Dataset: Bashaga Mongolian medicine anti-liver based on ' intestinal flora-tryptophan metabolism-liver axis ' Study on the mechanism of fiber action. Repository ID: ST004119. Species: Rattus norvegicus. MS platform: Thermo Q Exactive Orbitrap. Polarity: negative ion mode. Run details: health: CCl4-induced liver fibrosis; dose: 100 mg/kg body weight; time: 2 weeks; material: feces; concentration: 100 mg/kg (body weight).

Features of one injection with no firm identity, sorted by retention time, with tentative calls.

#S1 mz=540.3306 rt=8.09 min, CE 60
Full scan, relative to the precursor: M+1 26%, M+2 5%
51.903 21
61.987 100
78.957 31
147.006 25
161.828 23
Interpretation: Ion formula probably C25H51NO9P-. Much of the strong signal is not assigned to this ion.

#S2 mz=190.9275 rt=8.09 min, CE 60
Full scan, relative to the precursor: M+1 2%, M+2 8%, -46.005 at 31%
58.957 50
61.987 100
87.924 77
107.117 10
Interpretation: Likely inorganic or metal-containing ion. Confidence 0.80.

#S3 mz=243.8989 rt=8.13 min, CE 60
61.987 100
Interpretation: Likely inorganic or metal-containing ion. This scan alone may not settle the call. Confidence 0.78.

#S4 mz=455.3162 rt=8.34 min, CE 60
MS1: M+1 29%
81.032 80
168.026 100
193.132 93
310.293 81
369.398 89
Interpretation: Ion formula probably C29H43O4-. This scan alone may not settle the call. Much of the strong signal is not assigned to this ion.

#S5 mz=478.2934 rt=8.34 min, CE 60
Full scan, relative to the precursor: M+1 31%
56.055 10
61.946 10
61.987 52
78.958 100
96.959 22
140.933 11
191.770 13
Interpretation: Ion formula probably C23H45NO7P-. This scan alone may not settle the call. Much of the strong signal is not assigned to this ion.

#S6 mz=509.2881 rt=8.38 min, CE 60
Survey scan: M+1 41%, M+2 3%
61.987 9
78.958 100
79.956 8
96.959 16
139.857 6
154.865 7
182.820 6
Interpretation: Ion formula probably C24H46O9P-. This scan alone may not settle the call. Much of the strong signal is not assigned to this ion.

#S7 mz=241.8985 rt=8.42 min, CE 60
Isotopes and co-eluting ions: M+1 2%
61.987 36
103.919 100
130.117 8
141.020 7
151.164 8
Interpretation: Likely inorganic or metal-containing ion. This scan alone may not settle the call. Confidence 0.77.

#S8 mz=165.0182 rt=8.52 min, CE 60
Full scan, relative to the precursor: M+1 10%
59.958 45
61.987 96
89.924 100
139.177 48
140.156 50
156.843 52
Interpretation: Likely inorganic or metal-containing ion. Confidence 0.65.

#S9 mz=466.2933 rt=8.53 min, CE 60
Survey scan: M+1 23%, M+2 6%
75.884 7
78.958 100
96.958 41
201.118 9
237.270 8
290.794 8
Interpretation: Ion formula probably C22H45NO7P-. Much of the strong signal is not assigned to this ion.

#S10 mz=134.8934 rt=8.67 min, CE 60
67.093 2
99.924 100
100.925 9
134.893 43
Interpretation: Likely inorganic or metal-containing ion. This scan alone may not settle the call. Confidence 0.78.

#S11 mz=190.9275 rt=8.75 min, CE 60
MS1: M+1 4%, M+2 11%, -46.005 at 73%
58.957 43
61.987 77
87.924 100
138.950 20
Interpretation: Likely inorganic or metal-containing ion. Confidence 0.80.

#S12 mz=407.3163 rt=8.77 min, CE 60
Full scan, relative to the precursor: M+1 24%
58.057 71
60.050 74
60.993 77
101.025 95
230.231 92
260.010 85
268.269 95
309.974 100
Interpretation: Ion formula probably C25H43O4-. This scan alone may not settle the call. Much of the strong signal is not assigned to this ion.

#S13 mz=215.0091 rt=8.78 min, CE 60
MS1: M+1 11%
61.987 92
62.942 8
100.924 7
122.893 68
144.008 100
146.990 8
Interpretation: Likely inorganic or metal-containing ion. Confidence 0.80.

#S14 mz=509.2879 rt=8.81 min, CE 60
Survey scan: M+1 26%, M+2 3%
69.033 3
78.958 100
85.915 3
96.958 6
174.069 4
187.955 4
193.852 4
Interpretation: Ion formula probably C24H46O9P-. This scan alone may not settle the call. Much of the strong signal is not assigned to this ion.

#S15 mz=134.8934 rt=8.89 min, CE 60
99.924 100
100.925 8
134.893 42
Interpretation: Likely inorganic or metal-containing ion. This scan alone may not settle the call. Confidence 0.78.
